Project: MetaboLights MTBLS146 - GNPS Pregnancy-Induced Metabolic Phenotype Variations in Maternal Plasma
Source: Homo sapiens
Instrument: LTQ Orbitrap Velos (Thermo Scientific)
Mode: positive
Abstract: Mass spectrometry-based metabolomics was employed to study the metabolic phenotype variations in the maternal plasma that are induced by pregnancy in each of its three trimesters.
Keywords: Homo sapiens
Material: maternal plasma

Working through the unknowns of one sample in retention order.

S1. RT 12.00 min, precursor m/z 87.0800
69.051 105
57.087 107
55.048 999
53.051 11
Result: Tentative composition C5H11O+. This scan alone may not settle the call. Some main peaks are unassigned, so the spectrum may be mixed.

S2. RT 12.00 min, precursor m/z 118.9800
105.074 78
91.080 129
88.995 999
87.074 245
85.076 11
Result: Likely inorganic or metal-containing ion. This scan alone may not settle the call. Confidence 0.78.

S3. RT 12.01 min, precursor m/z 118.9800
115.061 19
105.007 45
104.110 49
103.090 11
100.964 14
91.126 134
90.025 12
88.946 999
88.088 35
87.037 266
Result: Likely inorganic or metal-containing ion. This scan alone may not settle the call. Confidence 0.78.

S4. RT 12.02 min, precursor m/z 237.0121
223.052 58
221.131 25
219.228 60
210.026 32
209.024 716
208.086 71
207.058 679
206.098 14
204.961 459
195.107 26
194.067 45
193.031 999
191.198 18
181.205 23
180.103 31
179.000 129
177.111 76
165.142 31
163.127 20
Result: Likely inorganic or metal-containing ion. This scan alone may not settle the call. Confidence 0.65.

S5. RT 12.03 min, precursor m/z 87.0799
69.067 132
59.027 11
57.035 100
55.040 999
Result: Tentative composition C5H11O+. Some main peaks are unassigned, so the spectrum may be mixed.

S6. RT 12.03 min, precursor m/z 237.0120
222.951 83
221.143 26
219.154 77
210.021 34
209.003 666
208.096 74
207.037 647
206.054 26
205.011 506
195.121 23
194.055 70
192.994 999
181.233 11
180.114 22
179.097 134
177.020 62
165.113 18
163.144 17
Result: Likely inorganic or metal-containing ion. This scan alone may not settle the call. Confidence 0.78.

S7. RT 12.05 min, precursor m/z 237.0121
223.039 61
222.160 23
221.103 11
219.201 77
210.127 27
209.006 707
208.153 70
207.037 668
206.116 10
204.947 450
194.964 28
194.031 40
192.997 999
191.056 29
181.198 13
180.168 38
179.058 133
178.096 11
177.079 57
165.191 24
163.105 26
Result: Likely inorganic or metal-containing ion. This scan alone may not settle the call. Confidence 0.78.

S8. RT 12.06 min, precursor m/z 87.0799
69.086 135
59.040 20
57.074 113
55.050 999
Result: Composition C5H11O+; not identified further. This scan alone may not settle the call. Some main peaks are unassigned, so the spectrum may be mixed.

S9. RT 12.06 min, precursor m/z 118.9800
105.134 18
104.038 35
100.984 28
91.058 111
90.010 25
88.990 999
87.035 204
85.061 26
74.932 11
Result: Likely inorganic or metal-containing ion. This scan alone may not settle the call. Confidence 0.78.

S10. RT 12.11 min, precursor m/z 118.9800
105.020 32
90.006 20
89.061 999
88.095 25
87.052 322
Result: Likely inorganic or metal-containing ion. This scan alone may not settle the call. Confidence 0.78.

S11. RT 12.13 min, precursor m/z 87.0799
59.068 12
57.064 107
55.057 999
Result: Tentative composition C5H11O+. Some main peaks are unassigned, so the spectrum may be mixed.

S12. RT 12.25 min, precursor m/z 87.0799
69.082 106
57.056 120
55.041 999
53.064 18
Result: Tentative composition C5H11O+. This scan alone may not settle the call. Some main peaks are unassigned, so the spectrum may be mixed.

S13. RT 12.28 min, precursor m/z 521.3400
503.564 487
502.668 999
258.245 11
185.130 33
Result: Tentative composition C26H51NO7P+. What was isolated is the M+1 isotope of that ion.

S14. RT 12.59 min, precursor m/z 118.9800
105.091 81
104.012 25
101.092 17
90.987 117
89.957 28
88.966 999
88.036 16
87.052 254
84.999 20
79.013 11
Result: Likely inorganic or metal-containing ion. This scan alone may not settle the call. Confidence 0.78.

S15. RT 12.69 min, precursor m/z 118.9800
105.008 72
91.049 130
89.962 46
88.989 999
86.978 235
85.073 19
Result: Likely inorganic or metal-containing ion. This scan alone may not settle the call. Confidence 0.78.
